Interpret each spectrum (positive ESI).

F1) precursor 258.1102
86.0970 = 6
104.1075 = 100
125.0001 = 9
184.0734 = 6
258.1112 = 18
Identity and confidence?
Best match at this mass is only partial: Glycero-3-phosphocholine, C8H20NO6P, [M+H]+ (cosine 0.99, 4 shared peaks). Ranked ion formulas (unconfirmed): C8H21NO6P+ (95% of fragment height); C10H21KNO4+ (81% of fragment height). If C8H21NO6P+: main product ions: 184.0734 C5H15NO4P+, 125.0001 C2H6O4P+, 104.1075 C5H14NO+, 86.0970 C5H12N+. RT 41 s.

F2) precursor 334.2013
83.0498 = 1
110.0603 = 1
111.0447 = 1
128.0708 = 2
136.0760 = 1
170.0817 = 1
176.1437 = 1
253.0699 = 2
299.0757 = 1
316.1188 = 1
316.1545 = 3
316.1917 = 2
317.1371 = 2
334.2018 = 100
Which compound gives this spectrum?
Ion C19H28NO4+, likely [M+H]+ of C19H27NO4; structure open. A better scan would help confirm this. RT 42 s.
Peak assignments: 83.0498 C5H7O+ | 110.0603 C6H8NO+ | 111.0447 C6H7O2+ | 128.0708 C6H10NO2+ | 136.0760 C8H10NO+ (loss of C11H18O3) | 170.0817 C8H12NO3+ (loss of C11H16O) | 176.1437 C12H18N+ (loss of C7H10O4) | 316.1917 C19H26NO3+ (loss of H2O) | 334.2018 C19H28NO4+ (precursor)

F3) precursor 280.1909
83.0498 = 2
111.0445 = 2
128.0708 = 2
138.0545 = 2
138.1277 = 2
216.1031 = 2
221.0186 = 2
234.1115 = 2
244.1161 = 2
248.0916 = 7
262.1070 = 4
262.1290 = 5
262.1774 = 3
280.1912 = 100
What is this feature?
Ion formula probably C16H26NO3+. Another ion of the same compound would help confirm this. RT 42 s.

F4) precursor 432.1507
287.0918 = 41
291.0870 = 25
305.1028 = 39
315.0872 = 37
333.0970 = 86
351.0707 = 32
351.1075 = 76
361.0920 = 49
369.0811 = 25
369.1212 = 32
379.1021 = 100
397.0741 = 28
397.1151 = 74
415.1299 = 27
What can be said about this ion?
Ion C18H26NO11+, likely [M+NH4]+ of C18H22O11; structure open. RT 42 s.
Peak assignments: 287.0918 C16H15O5+ (loss of C2H11NO6) | 291.0870 C15H15O6+ (loss of C3H11NO5) | 305.1028 C16H17O6+ (loss of C2H9NO5) | 315.0872 C17H15O6+ (loss of CH11NO5) | 333.0970 C17H17O7+ (loss of CH9NO4) | 361.0920 C18H17O8+ (loss of H9NO3) | 397.1151 C18H21O10+ (loss of H2O + NH3)

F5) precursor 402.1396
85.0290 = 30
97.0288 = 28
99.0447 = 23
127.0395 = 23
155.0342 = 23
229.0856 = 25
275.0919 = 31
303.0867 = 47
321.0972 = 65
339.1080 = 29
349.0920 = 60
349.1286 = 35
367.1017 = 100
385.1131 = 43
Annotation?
Ion C17H24NO10+, likely [M+NH4]+ of C17H20O10; structure open. RT 43 s.
Peak assignments: 85.0290 C4H5O2+ | 97.0288 C5H5O2+ | 99.0447 C5H7O2+ | 127.0395 C6H7O3+ | 155.0342 C7H7O4+ | 275.0919 C15H15O5+ (loss of C2H9NO5) | 303.0867 C16H15O6+ (loss of CH9NO4) | 321.0972 C16H17O7+ (loss of CH7NO3) | 339.1080 C16H19O8+ (loss of CH5NO2) | 349.0920 C17H17O8+ (loss of 2 H2O + NH3) | 385.1131 C17H21O10+ (loss of NH3)

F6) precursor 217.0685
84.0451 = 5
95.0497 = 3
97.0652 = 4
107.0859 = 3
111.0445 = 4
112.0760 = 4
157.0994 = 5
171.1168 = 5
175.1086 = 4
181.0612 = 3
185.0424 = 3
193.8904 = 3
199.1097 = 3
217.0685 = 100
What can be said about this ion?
Ion formula probably C7H14NaO6+. A better scan would help confirm this. RT 45 s.

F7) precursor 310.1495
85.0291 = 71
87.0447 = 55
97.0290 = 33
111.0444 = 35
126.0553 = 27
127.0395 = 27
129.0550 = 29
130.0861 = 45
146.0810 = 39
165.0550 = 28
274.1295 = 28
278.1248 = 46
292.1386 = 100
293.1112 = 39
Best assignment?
Ion C12H24NO8+, likely [M+H]+ of C12H23NO8; structure open. RT 45 s.
Peak assignments: 85.0291 C4H5O2+ | 87.0447 C4H7O2+ | 97.0290 C5H5O2+ | 111.0444 C6H7O2+ (loss of C6H17NO6) | 126.0553 C6H8NO2+ (loss of C6H16O6) | 127.0395 C6H7O3+ (loss of C6H17NO5) | 129.0550 C6H9O3+ (loss of C6H15NO5) | 130.0861 C6H12NO2+ (loss of C6H12O6) | 146.0810 C6H12NO3+ (loss of C6H12O5) | 165.0550 C9H9O3+ (loss of C3H15NO5) | 274.1295 C12H20NO6+ (loss of 2 H2O) | 278.1248 C11H20NO7+ (loss of CH4O)

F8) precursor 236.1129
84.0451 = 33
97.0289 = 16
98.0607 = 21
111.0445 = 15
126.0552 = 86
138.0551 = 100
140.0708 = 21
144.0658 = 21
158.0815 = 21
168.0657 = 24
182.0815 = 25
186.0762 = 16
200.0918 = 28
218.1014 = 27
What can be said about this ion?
Likely Methyl 2-acetamido-2-deoxy-glucopyranoside, COC1OC(CO)C(O)C(O)C1NC(C)=O or a close isomer (C9H17NO6, [M+H]+). RT 46 s.
Peak assignments: 84.0451 C4H6NO+ (loss of C5H12O5) | 97.0289 C5H5O2+ (loss of C4H13NO4) | 98.0607 C5H8NO+ (loss of C4H10O5) | 111.0445 C6H7O2+ (loss of C3H11NO4) | 126.0552 C6H8NO2+ (loss of C3H10O4) | 138.0551 C7H8NO2+ (loss of C2H10O4) | 140.0708 C7H10NO2+ (loss of C2H8O4) | 144.0658 C6H10NO3+ (loss of C3H8O3) | 158.0815 C7H12NO3+ (loss of C2H6O3) | 168.0657 C8H10NO3+ (loss of CH8O3) | 182.0815 C9H12NO3+ (loss of 3 H2O) | 186.0762 C8H12NO4+ (loss of CH6O2) | 200.0918 C9H14NO4+ (loss of 2 H2O)

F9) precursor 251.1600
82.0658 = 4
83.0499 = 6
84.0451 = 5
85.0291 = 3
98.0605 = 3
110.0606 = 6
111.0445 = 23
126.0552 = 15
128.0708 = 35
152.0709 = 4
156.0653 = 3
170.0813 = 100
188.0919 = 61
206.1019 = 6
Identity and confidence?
Ion C10H23N2O5+, likely [M+NH4]+ of C10H19NO5; structure open. Likely class: Organooxygen compounds. RT 47 s.
Peak assignments: 83.0499 C5H7O+ (loss of C5H16N2O4) | 84.0451 C4H6NO+ (loss of C6H17NO4) | 110.0606 C6H8NO+ (loss of C4H15NO4) | 111.0445 C6H7O2+ (loss of C4H16N2O3) | 126.0552 C6H8NO2+ (loss of C4H15NO3) | 128.0708 C6H10NO2+ (loss of C4H13NO3) | 170.0813 C8H12NO3+ (loss of C2H11NO2) | 188.0919 C8H14NO4+ (loss of C2H9NO)

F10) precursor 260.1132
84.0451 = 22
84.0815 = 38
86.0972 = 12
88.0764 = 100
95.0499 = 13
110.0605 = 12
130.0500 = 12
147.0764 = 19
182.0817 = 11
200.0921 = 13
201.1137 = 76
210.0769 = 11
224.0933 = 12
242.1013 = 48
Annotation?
Ion formula probably C11H18NO6+. RT 53 s.
Peak assignments: 84.0451 C4H6NO+ (loss of C7H12O5) | 84.0815 C5H10N+ (loss of C6H8O6) | 86.0972 C5H12N+ (loss of C6H6O6) | 88.0764 C4H10NO+ (loss of C7H8O5) | 95.0499 C6H7O+ (loss of C5H11NO5) | 110.0605 C6H8NO+ (loss of C5H10O5) | 130.0500 C5H8NO3+ (loss of C6H10O3) | 182.0817 C9H12NO3+ (loss of C2H6O3) | 200.0921 C9H14NO4+ (loss of C2H4O2) | 201.1137 C10H17O4+ (loss of CHNO2) | 210.0769 C10H12NO4+ (loss of CH6O2) | 224.0933 C11H14NO4+ (loss of 2 H2O)

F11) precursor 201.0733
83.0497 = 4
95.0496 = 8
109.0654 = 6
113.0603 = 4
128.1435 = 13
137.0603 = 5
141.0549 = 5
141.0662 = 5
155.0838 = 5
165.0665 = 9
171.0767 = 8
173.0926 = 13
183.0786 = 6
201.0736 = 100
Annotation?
Small ions: 171.0767 C7H11N2O3+, 141.0662 C6H9N2O2+. RT 54 s.

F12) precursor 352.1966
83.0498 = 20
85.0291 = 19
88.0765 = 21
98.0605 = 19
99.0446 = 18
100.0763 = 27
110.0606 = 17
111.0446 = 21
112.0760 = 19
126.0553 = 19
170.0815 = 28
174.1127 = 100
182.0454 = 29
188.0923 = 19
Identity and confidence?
Ranked ion formulas (unconfirmed): C15H30NO8+ (87% of fragment height). If C15H30NO8+: peaks explained: 188.0923 C8H14NO4+, 182.0454 C8H8NO4+, 174.1127 C8H16NO3+, 170.0815 C8H12NO3+, 111.0446 C6H7O2+, 99.0446 C5H7O2+, 85.0291 C4H5O2+, 83.0498 C5H7O+. RT 55 s.

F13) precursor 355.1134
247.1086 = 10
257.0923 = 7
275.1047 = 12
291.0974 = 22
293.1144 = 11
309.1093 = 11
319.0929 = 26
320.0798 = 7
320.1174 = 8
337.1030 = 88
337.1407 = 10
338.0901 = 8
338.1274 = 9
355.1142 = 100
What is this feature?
Ion C15H19N2O8+, likely [M+H]+ of C15H18N2O8; structure open. RT 56 s.

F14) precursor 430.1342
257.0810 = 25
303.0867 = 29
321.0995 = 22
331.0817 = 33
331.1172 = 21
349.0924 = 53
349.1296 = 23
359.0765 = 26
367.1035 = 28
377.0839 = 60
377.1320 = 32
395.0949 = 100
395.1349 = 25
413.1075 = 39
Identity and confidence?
The ion is C18H24NO11+. RT 58 s.
Peak assignments: 257.0810 C15H13O4+ (loss of C3H11NO7) | 303.0867 C16H15O6+ (loss of C2H9NO5) | 331.0817 C17H15O7+ (loss of CH9NO4) | 349.0924 C17H17O8+ (loss of CH7NO3) | 359.0765 C18H15O8+ (loss of H9NO3) | 367.1035 C17H19O9+ (loss of CH5NO2) | 377.1320 C15H23NO10+•

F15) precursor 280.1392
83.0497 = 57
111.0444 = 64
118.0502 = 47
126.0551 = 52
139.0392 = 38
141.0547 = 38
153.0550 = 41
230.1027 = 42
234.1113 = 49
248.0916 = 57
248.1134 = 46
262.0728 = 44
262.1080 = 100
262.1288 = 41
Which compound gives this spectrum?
Ion formula probably C11H22NO7+. RT 58 s.
Chance of each structure for C11H21NO7 [M+H]+: 0.38 COC1OC(C)C(NC(=O)C(O)CCO)C(O)C1O | 0.62 not listed
Peak assignments: 83.0497 C5H7O+ (loss of C6H15NO6) | 111.0444 C6H7O2+ (loss of C5H15NO5) | 118.0502 C4H8NO3+ (loss of C7H14O4) | 126.0551 C6H8NO2+ (loss of C5H14O5) | 139.0392 C7H7O3+ (loss of C4H15NO4) | 141.0547 C7H9O3+ (loss of C4H13NO4) | 153.0550 C8H9O3+ (loss of C3H13NO4) | 230.1027 C10H16NO5+ (loss of CH6O2) | 248.1134 C10H18NO6+ (loss of CH4O) | 262.1288 C11H20NO6+ (loss of H2O)

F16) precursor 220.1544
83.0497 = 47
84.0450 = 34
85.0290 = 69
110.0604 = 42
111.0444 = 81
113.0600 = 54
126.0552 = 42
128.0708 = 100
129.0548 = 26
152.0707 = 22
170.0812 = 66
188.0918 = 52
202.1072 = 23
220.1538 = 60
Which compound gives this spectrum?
Ion C10H22NO4+, likely [M+H]+ of C10H21NO4; structure open. RT 59 s.
Peak assignments: 83.0497 C5H7O+ (loss of C5H15NO3) | 84.0450 C4H6NO+ (loss of C6H16O3) | 85.0290 C4H5O2+ (loss of C6H17NO2) | 110.0604 C6H8NO+ (loss of C4H14O3) | 111.0444 C6H7O2+ (loss of C4H15NO2) | 113.0600 C6H9O2+ (loss of C4H13NO2) | 220.1538 C10H22NO4+ (precursor)

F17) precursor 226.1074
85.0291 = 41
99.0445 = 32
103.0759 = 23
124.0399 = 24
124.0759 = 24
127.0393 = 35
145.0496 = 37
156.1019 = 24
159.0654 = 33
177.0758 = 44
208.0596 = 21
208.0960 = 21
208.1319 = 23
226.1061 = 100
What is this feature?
Small ions: 127.0393 C6H7O3+, 124.0759 C7H10NO+, 124.0399 C6H6NO2+, 103.0759 C5H11O2+, 99.0445 C5H7O2+, 85.0291 C4H5O2+. RT 63 s.

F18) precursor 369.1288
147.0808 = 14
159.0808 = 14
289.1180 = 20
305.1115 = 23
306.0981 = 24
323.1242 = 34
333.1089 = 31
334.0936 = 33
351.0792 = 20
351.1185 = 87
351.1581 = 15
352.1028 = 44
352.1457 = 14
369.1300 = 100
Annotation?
Ion formula probably C16H21N2O8+. A better scan would help confirm this. RT 65 s.
Peak assignments: 147.0808 C10H11O+ | 159.0808 C11H11O+ | 305.1115 C12H19NO8+• | 306.0981 C15H16NO6+ (loss of CH5NO2) | 323.1242 C15H19N2O6+ (loss of CH2O2) | 333.1089 C16H17N2O6+ (loss of 2 H2O) | 334.0936 C16H16NO7+ (loss of H2O + NH3) | 369.1300 C16H21N2O8+ (precursor)

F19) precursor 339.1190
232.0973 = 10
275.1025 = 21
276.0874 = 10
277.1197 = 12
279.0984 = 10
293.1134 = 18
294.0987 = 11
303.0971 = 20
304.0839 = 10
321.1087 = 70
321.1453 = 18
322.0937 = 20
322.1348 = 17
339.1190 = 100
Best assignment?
Ion C15H19N2O7+, likely [M+H]+ of C15H18N2O7; structure open. RT 66 s.
Peak assignments: 232.0973 C13H14NO3+ (loss of C2H5NO4) | 276.0874 C14H14NO5+ (loss of CH5NO2) | 277.1197 C14H17N2O4+ (loss of CH2O3) | 279.0984 C13H15N2O5+ (loss of C2H4O2) | 293.1134 C14H17N2O5+ (loss of CH2O2) | 294.0987 C14H16NO6+ (loss of CH3NO) | 321.1087 C15H17N2O6+ (loss of H2O) | 322.0937 C15H16NO7+ (loss of NH3) | 339.1190 C15H19N2O7+ (precursor)

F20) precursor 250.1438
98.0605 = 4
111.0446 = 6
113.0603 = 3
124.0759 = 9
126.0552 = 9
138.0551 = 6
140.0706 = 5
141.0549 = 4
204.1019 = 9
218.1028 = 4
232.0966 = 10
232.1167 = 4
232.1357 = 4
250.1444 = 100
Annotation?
The ion is C14H20NO3+. RT 70 s.
Peak assignments: 98.0605 C5H8NO+ (loss of C9H12O2) | 111.0446 C6H7O2+ (loss of C8H13NO) | 113.0603 C6H9O2+ (loss of C8H11NO) | 124.0759 C7H10NO+ (loss of C7H10O2) | 126.0552 C6H8NO2+ (loss of C8H12O) | 138.0551 C7H8NO2+ (loss of C7H12O) | 140.0706 C7H10NO2+ (loss of C7H10O) | 141.0549 C7H9O3+ (loss of C7H11N) | 204.1019 C12H14NO2+ (loss of C2H6O) | 250.1444 C14H20NO3+ (precursor)

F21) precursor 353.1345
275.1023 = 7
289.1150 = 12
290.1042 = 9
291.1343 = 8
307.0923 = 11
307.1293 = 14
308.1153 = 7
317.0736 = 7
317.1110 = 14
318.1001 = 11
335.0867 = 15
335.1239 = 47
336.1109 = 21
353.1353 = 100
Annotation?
Ion formula probably C16H21N2O7+. RT 70 s.
Peak assignments: 290.1042 C15H16NO5+ (loss of CH5NO2) | 291.1343 C15H19N2O4+ (loss of CH2O3) | 307.1293 C15H19N2O5+ (loss of CH2O2) | 335.1239 C16H19N2O6+ (loss of H2O) | 353.1353 C16H21N2O7+ (precursor)

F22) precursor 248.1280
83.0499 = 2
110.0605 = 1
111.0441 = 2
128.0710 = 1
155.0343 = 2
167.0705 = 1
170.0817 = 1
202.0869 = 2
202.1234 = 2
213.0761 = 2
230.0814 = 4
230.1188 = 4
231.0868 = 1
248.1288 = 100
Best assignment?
The ion is C14H18NO3+. RT 71 s.
Peak assignments: 83.0499 C5H7O+ (loss of C9H11NO2) | 110.0605 C6H8NO+ (loss of C8H10O2) | 111.0441 C6H7O2+ (loss of C8H11NO) | 128.0710 C6H10NO2+ (loss of C8H8O) | 167.0705 C9H11O3+ (loss of C5H7N) | 170.0817 C8H12NO3+ (loss of C6H6) | 202.0869 C12H12NO2+ (loss of C2H6O) | 202.1234 C13H16NO+ (loss of CH2O2) | 230.1188 C14H16NO2+ (loss of H2O) | 248.1288 C14H18NO3+ (precursor)

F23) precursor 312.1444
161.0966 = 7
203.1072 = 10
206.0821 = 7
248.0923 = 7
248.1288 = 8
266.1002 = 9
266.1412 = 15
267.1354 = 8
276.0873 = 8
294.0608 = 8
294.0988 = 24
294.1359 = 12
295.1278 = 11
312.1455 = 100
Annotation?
Ion C15H22NO6+, likely [M+H]+ of C15H21NO6; structure open. RT 73 s.
Peak assignments: 161.0966 C11H13O+ (loss of C4H9NO5) | 203.1072 C13H15O2+ (loss of C2H7NO4) | 206.0821 C11H12NO3+ (loss of C4H10O3) | 248.0923 C13H14NO4+ (loss of C2H8O2) | 248.1288 C14H18NO3+ (loss of CH2O2 + H2O) | 312.1455 C15H22NO6+ (precursor)

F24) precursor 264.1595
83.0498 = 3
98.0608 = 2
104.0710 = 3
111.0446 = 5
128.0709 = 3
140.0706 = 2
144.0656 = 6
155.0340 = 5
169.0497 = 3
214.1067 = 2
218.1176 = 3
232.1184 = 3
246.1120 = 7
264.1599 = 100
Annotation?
The ion is C15H22NO3+. RT 74 s.
Peak assignments: 83.0498 C5H7O+ (loss of C10H15NO2) | 98.0608 C5H8NO+ (loss of C10H14O2) | 104.0710 C4H10NO2+ (loss of C11H12O) | 111.0446 C6H7O2+ (loss of C9H15NO) | 128.0709 C6H10NO2+ (loss of C9H12O) | 140.0706 C7H10NO2+ (loss of C8H12O) | 144.0656 C6H10NO3+ (loss of C9H12) | 218.1176 C13H16NO2+ (loss of C2H6O) | 264.1599 C15H22NO3+ (precursor)

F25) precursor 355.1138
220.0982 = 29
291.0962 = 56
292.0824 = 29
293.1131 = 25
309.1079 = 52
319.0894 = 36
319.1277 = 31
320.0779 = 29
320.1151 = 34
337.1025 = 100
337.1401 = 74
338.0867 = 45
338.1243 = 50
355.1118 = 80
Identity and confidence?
Ion formula probably C15H19N2O8+. A better scan would help confirm this. RT 77 s.

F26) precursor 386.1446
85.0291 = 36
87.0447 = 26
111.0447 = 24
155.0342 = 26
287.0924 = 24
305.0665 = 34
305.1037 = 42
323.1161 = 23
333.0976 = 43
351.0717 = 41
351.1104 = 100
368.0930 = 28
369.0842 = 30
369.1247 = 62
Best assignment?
Ion C17H24NO9+, likely [M+NH4]+ of C17H20O9; structure open. RT 78 s.
Peak assignments: 85.0291 C4H5O2+ | 87.0447 C4H7O2+ | 111.0447 C6H7O2+ | 155.0342 C7H7O4+ | 287.0924 C16H15O5+ (loss of CH9NO4) | 305.0665 C15H13O7+ (loss of C2H11NO2) | 305.1037 C16H17O6+ (loss of CH7NO3) | 333.0976 C17H17O7+ (loss of 2 H2O + NH3)

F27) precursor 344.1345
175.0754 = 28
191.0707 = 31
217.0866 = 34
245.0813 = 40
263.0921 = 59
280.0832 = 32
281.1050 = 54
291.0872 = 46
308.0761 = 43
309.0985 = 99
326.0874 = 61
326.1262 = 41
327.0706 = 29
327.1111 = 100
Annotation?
The ion is C15H22NO8+. RT 79 s.
Peak assignments: 175.0754 C11H11O2+ (loss of C4H11NO6) | 191.0707 C11H11O3+ (loss of C4H11NO5) | 217.0866 C13H13O3+ (loss of C2H9NO5) | 245.0813 C14H13O4+ (loss of CH9NO4) | 263.0921 C14H15O5+ (loss of CH7NO3) | 280.0832 C13H14NO6+ (loss of C2H8O2) | 291.0872 C15H15O6+ (loss of 2 H2O + NH3) | 309.0985 C15H17O7+ (loss of H2O + NH3)

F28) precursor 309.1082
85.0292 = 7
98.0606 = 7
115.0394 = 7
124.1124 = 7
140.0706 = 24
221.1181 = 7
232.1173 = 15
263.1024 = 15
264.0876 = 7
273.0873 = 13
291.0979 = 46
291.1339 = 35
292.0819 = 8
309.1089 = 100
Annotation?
Ion C14H17N2O6+, likely [M+H]+ of C14H16N2O6; structure open. RT 82 s.
Chance of each structure for C14H16N2O6 [M+H]+: 0.12 Indicaxanthin, O=C([O-])C1=CC(=CC=[N+]2CCCC2C(=O)O)CC(C(=O)O)N1 | 0.88 not listed
Peak assignments: 85.0292 C4H5O2+ | 98.0606 C5H8NO+ | 115.0394 C5H7O3+ (loss of C9H10N2O3) | 124.1124 C8H14N+ (loss of C6H3NO6) | 140.0706 C7H10NO2+ (loss of C7H7NO4) | 221.1181 C13H17O3+ (loss of CN2O3) | 264.0876 C13H14NO5+ (loss of CH3NO) | 273.0873 C14H13N2O4+ (loss of 2 H2O) | 291.0979 C14H15N2O5+ (loss of H2O) | 292.0819 C14H14NO6+ (loss of NH3) | 309.1089 C14H17N2O6+ (precursor)

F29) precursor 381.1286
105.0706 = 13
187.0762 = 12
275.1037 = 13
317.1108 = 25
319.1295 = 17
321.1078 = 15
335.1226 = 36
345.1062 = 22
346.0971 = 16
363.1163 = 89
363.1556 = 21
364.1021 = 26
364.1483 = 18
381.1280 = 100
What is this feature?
Precursor loses C2H4O2 to 321.1078. Small ions: 105.0706 C8H9+. RT 84 s.

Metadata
Source given for the study: environmental samples
MS platform: Q Exactive
Preparation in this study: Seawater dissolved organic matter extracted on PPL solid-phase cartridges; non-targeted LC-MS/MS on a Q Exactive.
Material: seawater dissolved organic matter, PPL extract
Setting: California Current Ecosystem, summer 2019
Extract: PPL solid-phase extraction
Project: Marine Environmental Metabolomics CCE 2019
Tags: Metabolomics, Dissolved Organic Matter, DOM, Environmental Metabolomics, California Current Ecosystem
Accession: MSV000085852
